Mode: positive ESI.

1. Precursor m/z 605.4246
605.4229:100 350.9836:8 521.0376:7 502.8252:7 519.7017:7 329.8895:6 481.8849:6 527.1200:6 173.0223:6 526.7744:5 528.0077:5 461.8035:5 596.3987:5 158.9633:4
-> Composition C30H62NaO10+; not identified further. Another ion of the same compound would help confirm this. Eluted at 9.1 min.

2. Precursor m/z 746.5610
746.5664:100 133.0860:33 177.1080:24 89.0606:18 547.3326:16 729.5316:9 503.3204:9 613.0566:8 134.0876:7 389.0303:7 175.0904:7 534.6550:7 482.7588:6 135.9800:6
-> Ion formula probably C37H80NO13+. Eluted at 9.5 min.

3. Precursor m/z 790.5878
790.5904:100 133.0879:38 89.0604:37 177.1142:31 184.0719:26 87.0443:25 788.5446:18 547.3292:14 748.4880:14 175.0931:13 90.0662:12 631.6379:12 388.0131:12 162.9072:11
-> Fragments with one fitting formula: 89.0604 C4H9O2+, 87.0443 C4H7O2+. Formula: undetermined. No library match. Eluted at 9.5 min.

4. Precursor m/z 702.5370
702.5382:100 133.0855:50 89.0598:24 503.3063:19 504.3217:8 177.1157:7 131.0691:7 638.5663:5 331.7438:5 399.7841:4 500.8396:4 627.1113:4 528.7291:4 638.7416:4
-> Ion formula probably C35H76NO12+. (p = 0.63). Eluted at 9.5 min.
Peaks:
  89.0598 = C4H9O2+
  133.0855 = C6H13O3+
  503.3063 = C22H47O12+
  702.5382 = C35H76NO12+ precursor
Possible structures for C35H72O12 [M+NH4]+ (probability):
  CCCCCCCCCCCCCOCCOCCOCCOCCOCCOCCOCCOCCOCCOCCOCCO: 15%
  CC(C)CCCCCCCCCCOCCOCCOCCOCCOCCOCCOCCOCCOCCOCCOCCO: 4%
  something else: 81%

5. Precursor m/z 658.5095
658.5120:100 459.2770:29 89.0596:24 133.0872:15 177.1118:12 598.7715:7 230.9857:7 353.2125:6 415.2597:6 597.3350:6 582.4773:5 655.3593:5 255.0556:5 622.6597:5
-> Fragments with one fitting formula: 89.0596 C4H9O2+. Formula: undetermined. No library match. Eluted at 9.5 min.

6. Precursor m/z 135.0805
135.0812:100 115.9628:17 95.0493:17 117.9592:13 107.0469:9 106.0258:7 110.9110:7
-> Ion formula probably C9H11O+. Eluted at 9.6 min.

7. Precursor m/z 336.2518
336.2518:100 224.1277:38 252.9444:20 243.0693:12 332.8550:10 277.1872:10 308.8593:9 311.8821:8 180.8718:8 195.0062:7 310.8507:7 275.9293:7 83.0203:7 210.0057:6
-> Ion formula probably C20H34NO3+. A better scan would help confirm this. Eluted at 10.0 min.

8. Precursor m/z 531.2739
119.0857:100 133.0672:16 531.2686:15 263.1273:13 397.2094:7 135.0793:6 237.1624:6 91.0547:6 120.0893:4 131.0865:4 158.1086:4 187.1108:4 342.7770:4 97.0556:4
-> Fragments with one fitting formula: 119.0857 C9H11+, 91.0547 C7H7+. Formula: undetermined. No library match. Eluted at 10.4 min.

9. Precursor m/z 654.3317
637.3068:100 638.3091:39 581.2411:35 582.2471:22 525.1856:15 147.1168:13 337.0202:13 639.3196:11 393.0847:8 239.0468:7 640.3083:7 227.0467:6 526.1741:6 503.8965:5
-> Ion formula probably C33H54NO8P2+. The call may need more than this one scan. (p = 0.66). Eluted at 10.6 min.
Peaks:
  147.1168 = C11H15+
  227.0467 = C10H12O4P+
  393.0847 = C15H23O8P2+
  525.1856 = C25H35O8P2+
  526.1741 = C24H34NO8P2+
  581.2411 = C29H43O8P2+ (C4H11N lost)
  637.3068 = C33H51O8P2+ (NH3 lost)
Possible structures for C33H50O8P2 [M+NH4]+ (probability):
  CC(C)(C)c1ccc(OP2(=O)OCC3(CO2)COP(=O)(Oc2ccc(C(C)(C)C)cc2C(C)(C)C)OC3)c(C(C)(C)C)c1: 34%
  something else: 66%

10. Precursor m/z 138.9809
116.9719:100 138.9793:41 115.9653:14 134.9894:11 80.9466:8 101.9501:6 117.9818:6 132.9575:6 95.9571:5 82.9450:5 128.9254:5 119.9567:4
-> Likely inorganic or metal-containing ion. (p = 0.80). Eluted at 11.6 min.

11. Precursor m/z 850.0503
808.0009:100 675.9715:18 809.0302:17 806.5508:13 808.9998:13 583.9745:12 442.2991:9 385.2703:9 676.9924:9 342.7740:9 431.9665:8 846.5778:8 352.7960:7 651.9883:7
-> Precursor loses C3H6 to 808.0009. Formula: undetermined. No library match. Eluted at 12.5 min.

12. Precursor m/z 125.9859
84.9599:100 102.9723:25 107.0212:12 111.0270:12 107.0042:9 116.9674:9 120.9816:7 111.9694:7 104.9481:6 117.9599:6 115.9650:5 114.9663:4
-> Probably not a sample metabolite as such: calcium adduct ion, CaC3H4NO2+. (p = 0.65). Eluted at 13.9 min.

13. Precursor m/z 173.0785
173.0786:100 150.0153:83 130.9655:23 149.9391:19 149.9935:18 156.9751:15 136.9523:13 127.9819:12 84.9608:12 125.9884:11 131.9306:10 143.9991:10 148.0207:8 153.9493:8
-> Ion formula probably C6H14NaO4+. The call may need more than this one scan. Some main peaks are unassigned, so the spectrum may be mixed. Eluted at 14.6 min.

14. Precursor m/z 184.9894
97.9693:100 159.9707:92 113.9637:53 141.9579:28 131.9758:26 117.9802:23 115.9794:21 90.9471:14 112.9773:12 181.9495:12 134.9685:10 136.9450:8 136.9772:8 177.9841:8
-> Likely inorganic or metal-containing ion. (p = 0.80). Eluted at 15.0 min.

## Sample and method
Organism: Mus musculus
Instrument: Bruker impact HD (Q-TOF)
Sample: material: urine; time: embryonic day 17.5
Title: Maternal and fetal metabolites during MIA (mouse) Streptomycin/control E17.5
Repository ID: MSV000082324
